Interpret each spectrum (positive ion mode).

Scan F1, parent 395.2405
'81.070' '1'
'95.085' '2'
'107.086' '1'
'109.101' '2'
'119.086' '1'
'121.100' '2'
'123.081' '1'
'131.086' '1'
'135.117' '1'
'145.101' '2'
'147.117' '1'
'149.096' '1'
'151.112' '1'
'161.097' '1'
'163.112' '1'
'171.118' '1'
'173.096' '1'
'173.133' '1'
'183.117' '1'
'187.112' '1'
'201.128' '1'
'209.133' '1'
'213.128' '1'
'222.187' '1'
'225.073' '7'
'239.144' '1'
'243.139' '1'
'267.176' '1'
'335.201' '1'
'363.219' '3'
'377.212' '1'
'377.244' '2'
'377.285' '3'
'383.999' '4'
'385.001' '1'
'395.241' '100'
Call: Ion formula probably C20H36NaO6+. RT 9.4 min.

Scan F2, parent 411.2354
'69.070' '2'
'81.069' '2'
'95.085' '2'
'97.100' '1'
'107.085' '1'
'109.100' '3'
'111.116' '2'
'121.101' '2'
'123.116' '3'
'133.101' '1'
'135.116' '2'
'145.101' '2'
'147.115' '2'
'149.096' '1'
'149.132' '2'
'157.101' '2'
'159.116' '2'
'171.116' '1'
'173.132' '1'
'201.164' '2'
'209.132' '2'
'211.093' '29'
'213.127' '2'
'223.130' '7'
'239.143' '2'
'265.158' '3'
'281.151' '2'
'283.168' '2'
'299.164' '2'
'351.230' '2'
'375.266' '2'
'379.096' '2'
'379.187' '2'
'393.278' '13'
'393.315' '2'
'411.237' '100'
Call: By mass alone: 173.132 C13H17+, 171.116 C13H15+, 159.116 C12H15+, 157.101 C12H13+, 149.132 C11H17+, 149.096 C10H13O+, 145.101 C11H13+, 135.116 C10H15+, 123.116 C9H15+, 121.101 C9H13+, 111.116 C8H15+, 109.100 C8H13+, 95.085 C7H11+, 81.069 C6H9+, 69.070 C5H9+. RT 9.5 min.

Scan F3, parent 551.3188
'79.004' '1'
'95.085' '1' <C7H11+>
'107.085' '1' <C8H11+>
'109.101' '1' <C8H13+>
'115.111' '1'
'121.101' '1'
'123.117' '1' <C9H15+>
'145.102' '1'
'147.117' '1' <C11H15+>
'149.096' '1' <C10H13O+>
'151.075' '1' <C9H11O2+>
'173.095' '1'
'175.111' '1' <C12H15O+>
'184.072' '1'
'189.089' '1' <C10H14NaO2+>
'191.106' '1' <C12H15O2+>
'195.100' '1' <C11H15O3+>
'197.132' '1' <C15H17+>
'253.105' '1'
'265.157' '1' <C19H21O+>
'289.125' '3' <C11H22NaO7+>
'306.209' '1'
'307.212' '1'
'321.203' '15' <C17H30NaO4+>
'324.219' '1'
'325.223' '1'
'335.184' '1' <C19H27O5+>
'363.210' '1'
'369.090' '3'
'407.204' '2'
'425.213' '5' <C20H34NaO8+ loss of C8H14O>
'447.229' '1'
'461.286' '11' <C25H42NaO6+ loss of C3H6O3>
'519.296' '2'
'533.307' '3' <C28H46NaO8+ loss of H2O>
'551.318' '100' <precursor>
Call: Ion formula probably C28H48NaO9+. RT 9.3 min.

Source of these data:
Source given for the study: environmental samples
MS platform: LTQ Orbitrap Elite
Material: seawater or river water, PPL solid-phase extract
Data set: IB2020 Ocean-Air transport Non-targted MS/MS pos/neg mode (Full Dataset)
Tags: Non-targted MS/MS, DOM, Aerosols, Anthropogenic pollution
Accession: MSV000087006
